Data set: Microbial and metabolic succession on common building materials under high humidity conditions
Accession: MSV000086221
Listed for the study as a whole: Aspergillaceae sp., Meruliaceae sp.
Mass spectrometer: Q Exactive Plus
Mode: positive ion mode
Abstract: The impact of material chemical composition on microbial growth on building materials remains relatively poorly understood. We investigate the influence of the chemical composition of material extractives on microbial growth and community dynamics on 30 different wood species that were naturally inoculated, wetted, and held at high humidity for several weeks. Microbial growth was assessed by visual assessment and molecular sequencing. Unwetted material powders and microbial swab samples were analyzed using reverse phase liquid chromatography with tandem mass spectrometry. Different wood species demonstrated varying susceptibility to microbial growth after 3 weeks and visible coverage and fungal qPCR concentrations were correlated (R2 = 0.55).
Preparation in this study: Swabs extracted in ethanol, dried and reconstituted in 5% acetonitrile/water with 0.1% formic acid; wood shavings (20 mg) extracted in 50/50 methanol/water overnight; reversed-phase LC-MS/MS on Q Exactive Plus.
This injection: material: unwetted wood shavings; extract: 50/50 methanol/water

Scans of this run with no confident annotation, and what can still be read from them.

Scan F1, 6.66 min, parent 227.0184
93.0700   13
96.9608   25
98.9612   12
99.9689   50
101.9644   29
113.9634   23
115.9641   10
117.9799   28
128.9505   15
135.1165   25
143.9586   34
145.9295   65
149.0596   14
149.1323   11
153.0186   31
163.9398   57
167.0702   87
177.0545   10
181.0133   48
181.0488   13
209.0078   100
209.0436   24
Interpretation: Best ion formula, uncertain: C9H7O7+. Some main peaks are unassigned, so the spectrum may be mixed.

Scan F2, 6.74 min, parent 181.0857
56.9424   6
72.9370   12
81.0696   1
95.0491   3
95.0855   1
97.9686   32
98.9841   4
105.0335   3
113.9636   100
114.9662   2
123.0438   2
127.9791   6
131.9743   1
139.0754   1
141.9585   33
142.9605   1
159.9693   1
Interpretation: Ion formula C10H13O3+; adduct and structure open. Some main peaks are unassigned, so the spectrum may be mixed.

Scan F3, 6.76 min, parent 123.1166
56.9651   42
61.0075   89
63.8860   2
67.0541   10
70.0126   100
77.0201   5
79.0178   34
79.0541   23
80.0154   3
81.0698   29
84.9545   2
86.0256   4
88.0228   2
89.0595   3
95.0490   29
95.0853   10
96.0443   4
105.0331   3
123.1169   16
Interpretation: Best ion formula, uncertain: C9H15+. May be an in-source fragment.

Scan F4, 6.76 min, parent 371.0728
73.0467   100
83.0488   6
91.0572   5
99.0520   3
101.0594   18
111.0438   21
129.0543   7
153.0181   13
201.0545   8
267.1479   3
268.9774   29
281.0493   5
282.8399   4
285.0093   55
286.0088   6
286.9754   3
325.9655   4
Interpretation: Ion formula C17H16NaO8+; adduct and structure open. This ion alone may not settle the call. Some main peaks are unassigned, so the spectrum may be mixed.

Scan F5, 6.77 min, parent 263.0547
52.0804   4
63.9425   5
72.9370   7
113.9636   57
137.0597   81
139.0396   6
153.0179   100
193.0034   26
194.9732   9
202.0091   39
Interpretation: [M+H]+ of C13H10O6; best candidate, uncertain: Maclurin, O=C(c1ccc(O)c(O)c1)c1c(O)cc(O)cc1O.

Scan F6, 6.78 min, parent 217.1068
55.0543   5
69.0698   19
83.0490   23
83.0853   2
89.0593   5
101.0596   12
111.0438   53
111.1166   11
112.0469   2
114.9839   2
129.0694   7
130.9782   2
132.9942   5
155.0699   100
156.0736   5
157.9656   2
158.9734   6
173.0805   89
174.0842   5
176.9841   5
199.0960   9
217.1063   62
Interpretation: [M+H]+ of C10H16O5; best candidate, uncertain: Lactone G (AA-DEG), O=C1CCCCC(=O)OCCOCCO1.
Fragment ions: 55.0543 C4H7+ loss of C6H10O5; 69.0698 C5H9+ loss of C5H8O5; 83.0490 C5H7O+ loss of C5H10O4; 89.0593 C4H9O2+ loss of C6H8O3; 101.0596 C5H9O2+ loss of C5H8O3; 111.0438 C6H7O2+ loss of C4H10O3; 111.1166 C8H15+ loss of C2H2O5; 155.0699 C8H11O3+ loss of C2H6O2; 173.0805 C8H13O4+ loss of C2H4O; 199.0960 C10H15O4+ loss of H2O; 217.1063 C10H17O5+ (precursor)
Chance of each structure for C10H16O5 [M+H]+: Lactone G (AA-DEG), O=C1CCCCC(=O)OCCOCCO1 61%; not listed 39%

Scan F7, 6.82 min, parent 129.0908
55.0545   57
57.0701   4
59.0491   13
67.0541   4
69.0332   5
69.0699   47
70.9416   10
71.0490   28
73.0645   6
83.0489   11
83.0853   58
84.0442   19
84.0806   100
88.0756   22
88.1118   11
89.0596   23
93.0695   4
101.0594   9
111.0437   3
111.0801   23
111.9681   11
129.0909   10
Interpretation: Mass differences fit H2O to 111.0801, CH2O2 to 83.0853, C2H6O to 83.0489, C2H4O2 to 69.0699. Small ions: 89.0596 C4H9O2+, 88.0756 C4H10NO+, 84.0806 C5H10N+, 84.0442 C4H6NO+, 83.0853 C6H11+, 71.0490 C4H7O+, 69.0699 C5H9+, 59.0491 C3H7O+, 55.0545 C4H7+.

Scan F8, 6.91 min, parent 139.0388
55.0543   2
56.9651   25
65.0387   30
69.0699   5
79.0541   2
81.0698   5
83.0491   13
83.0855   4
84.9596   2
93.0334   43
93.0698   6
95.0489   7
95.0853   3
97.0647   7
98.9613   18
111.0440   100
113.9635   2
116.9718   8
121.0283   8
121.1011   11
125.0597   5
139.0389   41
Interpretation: [M+H]+ of C7H6O3; best candidate, uncertain: 3,4-Dihydroxybenzaldehyde, O=Cc1ccc(O)c(O)c1.
Fragment ions: 65.0387 C5H5+ loss of C2H2O3; 83.0491 C5H7O+ loss of C2O2; 93.0334 C6H5O+ loss of CH2O2; 95.0489 C6H7O+ loss of CO2; 111.0440 C6H7O2+ loss of CO; 121.0283 C7H5O2+ loss of H2O; 139.0389 C7H7O3+ (precursor)
Chance of each structure for C7H6O3 [M+H]+: 3,4-Dihydroxybenzaldehyde, O=Cc1ccc(O)c(O)c1 60%; 2,3-Dihydroxybenzaldehyde, O=Cc1cccc(O)c1O 6%; 2,5-Dihydroxybenzaldehyde, O=Cc1cc(O)ccc1O 4%; not listed 30%

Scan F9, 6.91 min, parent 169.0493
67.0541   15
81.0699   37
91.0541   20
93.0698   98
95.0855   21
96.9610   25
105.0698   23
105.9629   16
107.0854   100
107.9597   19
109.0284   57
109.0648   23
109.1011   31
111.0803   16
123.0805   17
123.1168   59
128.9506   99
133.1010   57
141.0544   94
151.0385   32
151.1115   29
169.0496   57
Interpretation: Likely formula C8H8O4 ([M+H]+, ion C8H9O4+). Some main peaks are unassigned, so the spectrum may be mixed.

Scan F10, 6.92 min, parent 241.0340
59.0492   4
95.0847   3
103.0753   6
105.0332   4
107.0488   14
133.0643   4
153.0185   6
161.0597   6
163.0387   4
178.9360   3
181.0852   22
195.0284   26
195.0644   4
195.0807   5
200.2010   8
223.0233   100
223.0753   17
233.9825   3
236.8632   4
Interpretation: Likely formula C10H8O7 ([M+H]+, ion C10H9O7+).
Fragment ions: 107.0488 C7H7O+ loss of C3H2O6; 153.0185 C7H5O4+ loss of C3H4O3; 195.0284 C9H7O5+ loss of CH2O2; 223.0233 C10H7O6+ loss of H2O

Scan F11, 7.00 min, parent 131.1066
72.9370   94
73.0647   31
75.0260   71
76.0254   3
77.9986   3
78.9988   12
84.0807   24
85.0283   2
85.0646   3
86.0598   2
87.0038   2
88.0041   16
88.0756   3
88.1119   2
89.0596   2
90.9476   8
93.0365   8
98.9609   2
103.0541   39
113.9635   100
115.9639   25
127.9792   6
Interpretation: Small ions: 84.0807 C5H10N+, 73.0647 C4H9O+.

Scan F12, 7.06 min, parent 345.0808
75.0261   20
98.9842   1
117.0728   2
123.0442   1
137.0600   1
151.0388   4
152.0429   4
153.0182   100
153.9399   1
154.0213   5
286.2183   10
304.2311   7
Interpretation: Likely Theogallin, O=C(OC1CC(O)(C(=O)O)CC(O)C1O)c1cc(O)c(O)c(O)c1 or a close isomer (C14H16O10, [M+H]+).
Fragment ions: 153.0182 C7H5O4+ loss of C7H12O6
Chance of each structure: Theogallin, O=C(OC1CC(O)(C(=O)O)CC(O)C1O)c1cc(O)c(O)c(O)c1 as [M+H]+ 23%; O=C(OC1(C(=O)O)CC(O)C(O)C(O)C1)c1cc(O)c(O)c(O)c1 as [M+H]+ 8%; 4-O-Galloylquinic acid, O=C(OC1C(O)CC(O)(C(=O)O)CC1O)c1cc(O)c(O)c(O)c1 as [M+H]+ 4%; O=C(OCC1OC(O)(CO)C(O)C(O)C1O)c1cc(O)c(O)c(O)c1 as [M+H-H2O]+ 4%; galloylquinic acid, O=C(c1cc(O)c(O)c(O)c1)C1C(O)C(O)C(O)CC1(O)C(=O)O as [M+H]+ 3%; not listed 58%

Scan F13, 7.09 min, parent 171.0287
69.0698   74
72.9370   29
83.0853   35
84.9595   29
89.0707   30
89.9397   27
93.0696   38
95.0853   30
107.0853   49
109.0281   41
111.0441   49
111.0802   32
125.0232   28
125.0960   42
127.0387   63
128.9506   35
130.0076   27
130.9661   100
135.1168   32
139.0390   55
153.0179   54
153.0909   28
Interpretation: Ion formula C7H7O5+; adduct and structure open. Some main peaks are unassigned, so the spectrum may be mixed.

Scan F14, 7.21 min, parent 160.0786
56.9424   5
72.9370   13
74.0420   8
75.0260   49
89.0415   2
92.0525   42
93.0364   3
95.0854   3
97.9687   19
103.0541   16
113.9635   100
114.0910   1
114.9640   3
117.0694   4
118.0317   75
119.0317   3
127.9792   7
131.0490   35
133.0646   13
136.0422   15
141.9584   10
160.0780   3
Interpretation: Mass differences fit C3H6 to 118.0317.

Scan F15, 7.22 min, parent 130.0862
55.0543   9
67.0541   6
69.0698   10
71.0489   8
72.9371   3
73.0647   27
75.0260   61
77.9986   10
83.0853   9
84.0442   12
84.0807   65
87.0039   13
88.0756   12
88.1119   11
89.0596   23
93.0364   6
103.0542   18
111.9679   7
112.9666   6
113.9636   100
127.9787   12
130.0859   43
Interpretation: Likely formula C6H11NO2 ([M+H]+, ion C6H12NO2+).

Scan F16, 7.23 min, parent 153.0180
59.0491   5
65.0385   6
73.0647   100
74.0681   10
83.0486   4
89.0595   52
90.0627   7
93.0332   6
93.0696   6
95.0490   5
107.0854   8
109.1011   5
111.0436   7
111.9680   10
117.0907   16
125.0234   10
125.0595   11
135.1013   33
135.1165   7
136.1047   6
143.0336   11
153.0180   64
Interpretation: Best ion formula, uncertain: C7H5O4+. Some main peaks are unassigned, so the spectrum may be mixed.

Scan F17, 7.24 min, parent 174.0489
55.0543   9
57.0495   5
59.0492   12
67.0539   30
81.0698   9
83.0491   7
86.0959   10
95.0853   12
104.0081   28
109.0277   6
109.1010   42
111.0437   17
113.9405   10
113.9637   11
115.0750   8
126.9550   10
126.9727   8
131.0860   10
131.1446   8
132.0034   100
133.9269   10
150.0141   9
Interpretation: No confident match or formula.

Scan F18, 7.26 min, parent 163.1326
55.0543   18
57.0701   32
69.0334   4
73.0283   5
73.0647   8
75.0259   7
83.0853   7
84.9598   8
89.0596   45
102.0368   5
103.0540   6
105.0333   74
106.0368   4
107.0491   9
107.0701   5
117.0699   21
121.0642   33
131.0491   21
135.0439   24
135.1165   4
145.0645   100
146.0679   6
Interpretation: Likely formula C8H18O3 ([M+H]+, ion C8H19O3+). Some main peaks are unassigned, so the spectrum may be mixed.

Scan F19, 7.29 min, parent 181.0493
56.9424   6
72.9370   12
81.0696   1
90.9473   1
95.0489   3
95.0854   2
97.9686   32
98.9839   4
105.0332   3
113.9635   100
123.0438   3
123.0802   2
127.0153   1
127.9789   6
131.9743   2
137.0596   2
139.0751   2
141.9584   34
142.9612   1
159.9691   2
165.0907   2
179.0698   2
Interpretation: Ion formula C9H9O4+; adduct and structure open. This scan alone may not settle the call. Some main peaks are unassigned, so the spectrum may be mixed.

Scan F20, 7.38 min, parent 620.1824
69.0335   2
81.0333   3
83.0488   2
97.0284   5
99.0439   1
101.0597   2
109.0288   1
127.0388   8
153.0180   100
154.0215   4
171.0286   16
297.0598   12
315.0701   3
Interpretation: Likely formula C25H30O17 ([M+NH4]+, ion C25H34NO17+).
Fragment ions: 97.0284 C5H5O2+; 127.0388 C6H7O3+; 153.0180 C7H5O4+; 171.0286 C7H7O5+; 297.0598 C13H13O8+

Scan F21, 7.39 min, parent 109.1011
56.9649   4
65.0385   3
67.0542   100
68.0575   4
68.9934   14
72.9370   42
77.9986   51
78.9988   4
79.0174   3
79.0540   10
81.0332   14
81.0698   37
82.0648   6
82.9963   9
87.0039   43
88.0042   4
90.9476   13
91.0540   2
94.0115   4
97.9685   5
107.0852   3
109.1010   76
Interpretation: Best ion formula, uncertain: C8H13+. May be an in-source fragment.

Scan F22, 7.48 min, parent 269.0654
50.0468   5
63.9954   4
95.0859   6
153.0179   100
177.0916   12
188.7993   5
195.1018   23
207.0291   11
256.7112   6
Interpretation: Best ion formula, uncertain: C12H13O7+. This ion alone may not settle the call.
Fragment ions: 153.0179 C7H5O4+ loss of C5H8O3; 207.0291 C10H7O5+ loss of C2H6O2
